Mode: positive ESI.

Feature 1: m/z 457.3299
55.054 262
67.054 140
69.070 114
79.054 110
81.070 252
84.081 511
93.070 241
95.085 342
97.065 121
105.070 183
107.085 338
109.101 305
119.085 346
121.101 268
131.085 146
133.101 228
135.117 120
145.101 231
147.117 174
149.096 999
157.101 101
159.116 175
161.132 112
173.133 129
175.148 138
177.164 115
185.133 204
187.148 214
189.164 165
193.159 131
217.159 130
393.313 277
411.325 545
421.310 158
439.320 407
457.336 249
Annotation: Neutral losses: H2O to 439.320, 2 H2O to 421.310, CH2O2 to 411.325, CH2O2 + H2O to 393.313. Fragments with one fitting formula: 173.133 C13H17+, 161.132 C12H17+, 159.116 C12H15+, 157.101 C12H13+, 149.096 C10H13O+, 147.117 C11H15+, 145.101 C11H13+, 135.117 C10H15+, 133.101 C10H13+, 131.085 C10H11+, 121.101 C9H13+, 119.085 C9H11+, 109.101 C8H13+, 107.085 C8H11+, 105.070 C8H9+, 97.065 C6H9O+, 95.085 C7H11+, 93.070 C7H9+, 84.081 C5H10N+, 81.070 C6H9+, 79.054 C6H7+, 69.070 C5H9+, 67.054 C5H7+, 55.054 C4H7+. No confident formula. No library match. tR 413 s.

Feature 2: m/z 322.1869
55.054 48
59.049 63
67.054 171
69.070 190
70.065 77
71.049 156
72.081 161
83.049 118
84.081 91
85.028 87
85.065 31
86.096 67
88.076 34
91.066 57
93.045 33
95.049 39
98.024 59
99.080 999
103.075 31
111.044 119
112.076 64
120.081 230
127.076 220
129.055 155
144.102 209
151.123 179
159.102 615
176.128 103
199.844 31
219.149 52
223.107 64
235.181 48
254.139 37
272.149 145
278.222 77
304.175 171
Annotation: Neutral losses: H2O to 304.175. Formula candidates: C14H28NO7+ 0.73; C15H24N5O3+ 0.19. If C14H28NO7+: main product ions: 304.175 C14H26NO6+, 272.149 C13H22NO5+, 176.128 C8H18NO3+, 159.102 C8H15O3+, 144.102 C7H14NO2+, 129.055 C6H9O3+, 127.076 C7H11O2+, 120.081 C8H10N+, 112.076 C6H10NO+, 111.044 C6H7O2+, 99.080 C6H11O+, 98.024 C4H4NO2+, 86.096 C5H12N+, 85.028 C4H5O2+, 84.081 C5H10N+, 83.049 C5H7O+, 72.081 C4H10N+, 71.049 C4H7O+, 70.065 C4H8N+, 69.070 C5H9+, 67.054 C5H7+, 59.049 C3H7O+, 55.054 C4H7+. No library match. tR 200 s.

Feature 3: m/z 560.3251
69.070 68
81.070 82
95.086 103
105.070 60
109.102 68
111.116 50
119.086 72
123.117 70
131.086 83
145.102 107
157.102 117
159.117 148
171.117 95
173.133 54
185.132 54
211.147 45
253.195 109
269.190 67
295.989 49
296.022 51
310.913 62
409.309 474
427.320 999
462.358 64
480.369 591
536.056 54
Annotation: Ion formula probably C28H50NO8S+. tR 402 s.

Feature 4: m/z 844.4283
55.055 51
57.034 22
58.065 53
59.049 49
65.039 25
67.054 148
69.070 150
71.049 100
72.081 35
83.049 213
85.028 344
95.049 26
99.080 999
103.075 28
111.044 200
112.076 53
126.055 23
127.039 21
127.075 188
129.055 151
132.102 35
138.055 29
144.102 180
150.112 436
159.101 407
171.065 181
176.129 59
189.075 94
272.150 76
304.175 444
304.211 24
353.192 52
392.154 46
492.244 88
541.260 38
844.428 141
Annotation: Fragments with one fitting formula: 171.065 C8H11O4+, 159.101 C8H15O3+, 150.112 C6H16NO3+, 144.102 C7H14NO2+, 129.055 C6H9O3+, 127.075 C7H11O2+, 112.076 C6H10NO+, 111.044 C6H7O2+, 99.080 C6H11O+, 85.028 C4H5O2+, 83.049 C5H7O+, 71.049 C4H7O+, 69.070 C5H9+, 67.054 C5H7+, 58.065 C3H8N+, 55.055 C4H7+. No confident formula. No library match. tR 217 s.

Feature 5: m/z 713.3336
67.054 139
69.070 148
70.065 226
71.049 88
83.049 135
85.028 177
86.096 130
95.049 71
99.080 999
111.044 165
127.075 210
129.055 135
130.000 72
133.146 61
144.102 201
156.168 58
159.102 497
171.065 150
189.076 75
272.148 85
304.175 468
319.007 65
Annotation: C30H54N6NaO8S2+; most likely C15H27N3O4S as [2M+Na]+. No structure assigned. This ion alone may not settle the call. (p = 0.71). tR 232 s.
Annotated peaks: 67.054 = C5H7+; 69.070 = C5H9+; 70.065 = C4H8N+; 71.049 = C4H7O+; 83.049 = C5H7O+; 85.028 = C4H5O2+; 86.096 = C5H12N+; 95.049 = C6H7O+; 99.080 = C6H11O+; 111.044 = C6H7O2+; 127.075 = C7H11O2+; 129.055 = C6H9O3+; 144.102 = C7H14NO2+; 159.102 = C8H15O3+

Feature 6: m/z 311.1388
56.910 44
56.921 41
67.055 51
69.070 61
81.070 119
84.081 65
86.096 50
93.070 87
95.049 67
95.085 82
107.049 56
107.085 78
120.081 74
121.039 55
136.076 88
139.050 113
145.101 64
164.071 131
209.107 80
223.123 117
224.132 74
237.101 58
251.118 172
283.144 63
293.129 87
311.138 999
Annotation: [M+H]+ of C18H18N2O3, probably Orantinib, Cc1[nH]c(C=C2C(O)=Nc3ccccc32)c(C)c1CCC(=O)O. (p = 0.79). tR 254 s.
Possible structures for C18H18N2O3 [M+H]+ (probability): 0.79 Orantinib, Cc1[nH]c(C=C2C(O)=Nc3ccccc32)c(C)c1CCC(=O)O; 0.21 other
Annotated peaks: 67.055 = C5H7+; 69.070 = C5H9+; 81.070 = C6H9+; 84.081 = C5H10N+; 86.096 = C5H12N+; 93.070 = C7H9+; 95.049 = C6H7O+; 95.085 = C7H11+; 107.049 = C7H7O+; 107.085 = C8H11+; 120.081 = C8H10N+; 121.039 = C6H5N2O+; 136.076 = C8H10NO+; 139.050 = C6H7N2O2+; 145.101 = C11H13+; 164.071 = C9H10NO2+; 209.107 = C14H13N2+; 223.123 = C15H15N2+ loss of C3H4O3; 237.101 = C15H13N2O+ from *c1c(C)[nH]c(C=C2C(O)=Nc3ccccc32)c1C; 251.118 = C16H15N2O+ from *Cc1c(C)[nH]c(C=C2C(O)=Nc3ccccc32)c1C; 283.144 = C17H19N2O2+ loss of CO; 293.129 = C18H17N2O2+ loss of H2O; 311.138 = precursor

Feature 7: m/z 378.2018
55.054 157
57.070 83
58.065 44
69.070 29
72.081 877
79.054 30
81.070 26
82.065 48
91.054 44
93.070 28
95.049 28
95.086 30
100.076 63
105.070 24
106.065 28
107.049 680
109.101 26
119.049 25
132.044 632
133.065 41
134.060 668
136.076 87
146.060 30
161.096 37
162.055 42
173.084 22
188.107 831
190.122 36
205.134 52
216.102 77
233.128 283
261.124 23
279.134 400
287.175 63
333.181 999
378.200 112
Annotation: Neutral losses: CH3NO to 333.181. Formula candidates: C19H28N3O5+ 0.73. The first would be C19H27N3O5 as [M+H]+. If C19H28N3O5+: fragment formulas: 333.181 C18H25N2O4+, 287.175 C17H23N2O2+, 279.134 C14H19N2O4+, 233.128 C13H17N2O2+, 216.102 C13H14NO2+, 205.134 C12H17N2O+, 188.107 C12H14NO+, 162.055 C9H8NO2+, 136.076 C8H10NO+, 134.060 C8H8NO+, 133.065 C9H9O+, 132.044 C8H6NO+, 107.049 C7H7O+, 100.076 C5H10NO+, 91.054 C7H7+, 82.065 C5H8N+, 72.081 C4H10N+, 58.065 C3H8N+, 57.070 C4H9+, 55.054 C4H7+. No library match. tR 302 s.

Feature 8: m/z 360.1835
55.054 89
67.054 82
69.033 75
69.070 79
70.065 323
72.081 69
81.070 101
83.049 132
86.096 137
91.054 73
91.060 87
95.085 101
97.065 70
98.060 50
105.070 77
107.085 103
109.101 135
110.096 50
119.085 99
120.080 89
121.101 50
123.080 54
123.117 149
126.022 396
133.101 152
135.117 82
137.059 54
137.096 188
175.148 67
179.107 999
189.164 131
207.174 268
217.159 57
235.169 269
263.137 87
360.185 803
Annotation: Ion formula probably C17H30NO5S+. (p = 0.52). tR 246 s.
Annotated peaks: 55.054 = C4H7+; 67.054 = C5H7+; 69.033 = C4H5O+; 69.070 = C5H9+; 70.065 = C4H8N+; 72.081 = C4H10N+; 81.070 = C6H9+; 83.049 = C5H7O+; 86.096 = C5H12N+; 91.054 = C7H7+; 95.085 = C7H11+; 97.065 = C6H9O+; 98.060 = C5H8NO+; 105.070 = C8H9+; 107.085 = C8H11+; 109.101 = C8H13+; 110.096 = C7H12N+; 119.085 = C9H11+; 120.080 = C8H10N+; 121.101 = C9H13+; 123.080 = C8H11O+; 123.117 = C9H15+; 126.022 = C2H8NO3S+; 133.101 = C10H13+; 135.117 = C10H15+; 137.059 = C8H9O2+; 137.096 = C9H13O+; 175.148 = C13H19+; 179.107 = C11H15O2+; 189.164 = C14H21+; 207.174 = C14H23O+; 217.159 = C15H21O+; 235.169 = C15H23O2+; 360.185 = precursor

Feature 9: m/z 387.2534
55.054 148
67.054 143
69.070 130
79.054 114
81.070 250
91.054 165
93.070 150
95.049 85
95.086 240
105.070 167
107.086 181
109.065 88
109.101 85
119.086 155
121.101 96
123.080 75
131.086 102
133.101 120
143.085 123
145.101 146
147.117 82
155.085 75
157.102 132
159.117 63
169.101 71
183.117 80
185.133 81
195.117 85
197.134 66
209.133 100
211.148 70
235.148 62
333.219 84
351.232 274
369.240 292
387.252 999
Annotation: Composition C24H35O4+; not identified further. (p = 0.99). tR 338 s.
Annotated peaks: 55.054 = C4H7+; 67.054 = C5H7+; 69.070 = C5H9+; 79.054 = C6H7+; 81.070 = C6H9+; 91.054 = C7H7+; 93.070 = C7H9+; 95.049 = C6H7O+; 95.086 = C7H11+; 105.070 = C8H9+; 107.086 = C8H11+; 109.065 = C7H9O+; 109.101 = C8H13+; 119.086 = C9H11+; 121.101 = C9H13+; 123.080 = C8H11O+; 131.086 = C10H11+; 133.101 = C10H13+; 143.085 = C11H11+; 145.101 = C11H13+; 147.117 = C11H15+; 155.085 = C12H11+; 157.102 = C12H13+; 159.117 = C12H15+; 169.101 = C13H13+; 183.117 = C14H15+; 185.133 = C14H17+; 195.117 = C15H15+; 209.133 = C16H17+; 211.148 = C16H19+; 351.232 = C24H31O2+ loss of 2 H2O; 387.252 = precursor

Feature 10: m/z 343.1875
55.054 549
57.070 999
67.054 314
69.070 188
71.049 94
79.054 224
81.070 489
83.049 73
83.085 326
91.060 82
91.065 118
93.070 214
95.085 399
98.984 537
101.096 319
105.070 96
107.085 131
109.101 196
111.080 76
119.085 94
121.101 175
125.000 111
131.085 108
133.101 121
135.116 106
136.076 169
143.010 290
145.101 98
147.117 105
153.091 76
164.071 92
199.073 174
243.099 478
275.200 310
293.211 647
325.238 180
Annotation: Ion formula probably C19H28NaO4+. This ion alone may not settle the call. (p = 0.84). tR 362 s.
Annotated peaks: 55.054 = C4H7+; 57.070 = C4H9+; 67.054 = C5H7+; 69.070 = C5H9+; 71.049 = C4H7O+; 79.054 = C6H7+; 81.070 = C6H9+; 83.049 = C5H7O+; 83.085 = C6H11+; 93.070 = C7H9+; 95.085 = C7H11+; 101.096 = C6H13O+; 105.070 = C8H9+; 107.085 = C8H11+; 109.101 = C8H13+; 111.080 = C7H11O+; 119.085 = C9H11+; 121.101 = C9H13+; 131.085 = C10H11+; 133.101 = C10H13+; 135.116 = C10H15+; 143.010 = C7H4NaO2+; 145.101 = C11H13+; 147.117 = C11H15+; 153.091 = C9H13O2+; 199.073 = C11H12NaO2+; 243.099 = C13H16NaO3+; 275.200 = C18H27O2+ loss of CHNaO2

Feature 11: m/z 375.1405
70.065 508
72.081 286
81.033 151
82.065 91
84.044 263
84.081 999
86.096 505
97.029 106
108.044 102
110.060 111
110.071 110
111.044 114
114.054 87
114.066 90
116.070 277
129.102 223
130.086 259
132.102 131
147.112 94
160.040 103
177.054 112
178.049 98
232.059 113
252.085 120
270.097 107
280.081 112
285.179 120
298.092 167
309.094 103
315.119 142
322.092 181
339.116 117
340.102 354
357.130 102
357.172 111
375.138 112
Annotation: Neutral losses: H2O to 357.130, C2H4O2 to 315.119. Fragments with one fitting formula: 147.112 C6H15N2O2+, 132.102 C6H14NO2+, 130.086 C6H12NO2+, 129.102 C6H13N2O+, 116.070 C5H10NO2+, 114.066 C4H8N3O+, 114.054 C5H8NO2+, 111.044 C6H7O2+, 110.071 C5H8N3+, 110.060 C6H8NO+, 108.044 C6H6NO+, 97.029 C5H5O2+, 86.096 C5H12N+, 84.081 C5H10N+, 84.044 C4H6NO+, 82.065 C5H8N+, 81.033 C5H5O+, 72.081 C4H10N+, 70.065 C4H8N+. Formula candidates: C15H23N2O9+ 0.44; C16H27N2O4S2+ 0.32. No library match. tR 63 s.

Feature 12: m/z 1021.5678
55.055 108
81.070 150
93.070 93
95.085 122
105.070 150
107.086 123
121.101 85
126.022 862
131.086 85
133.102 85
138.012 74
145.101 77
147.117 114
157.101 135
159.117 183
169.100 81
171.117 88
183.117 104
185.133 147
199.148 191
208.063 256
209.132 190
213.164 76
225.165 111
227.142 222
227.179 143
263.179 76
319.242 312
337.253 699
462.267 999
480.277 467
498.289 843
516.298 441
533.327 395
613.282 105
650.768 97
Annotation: Fragments with one fitting formula: 171.117 C13H15+, 159.117 C12H15+, 157.101 C12H13+, 147.117 C11H15+, 145.101 C11H13+, 133.102 C10H13+, 131.086 C10H11+, 121.101 C9H13+, 107.086 C8H11+, 105.070 C8H9+, 95.085 C7H11+, 93.070 C7H9+, 81.070 C6H9+, 55.055 C4H7+. No confident formula. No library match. tR 366 s.

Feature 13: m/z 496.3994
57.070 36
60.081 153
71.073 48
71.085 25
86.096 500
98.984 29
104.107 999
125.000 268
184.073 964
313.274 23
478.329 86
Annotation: Fragments with one fitting formula: 104.107 C5H14NO+, 86.096 C5H12N+, 60.081 C3H10N+. No confident formula. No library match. tR 452 s.

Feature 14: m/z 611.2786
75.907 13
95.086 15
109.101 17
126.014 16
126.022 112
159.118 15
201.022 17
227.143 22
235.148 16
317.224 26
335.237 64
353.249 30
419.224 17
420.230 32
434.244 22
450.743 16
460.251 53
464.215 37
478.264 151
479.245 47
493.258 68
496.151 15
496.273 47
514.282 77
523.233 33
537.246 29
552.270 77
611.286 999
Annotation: Fragments with one fitting formula: 109.101 C8H13+, 95.086 C7H11+. No confident formula. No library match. tR 405 s.

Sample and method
Species: Mus musculus
MS platform: Q Exactive
Material: feces
Extract: 70% methanol
Genotype: heterozygous Baat knockout
Study: BAAT knockout mouse metabolome
Repository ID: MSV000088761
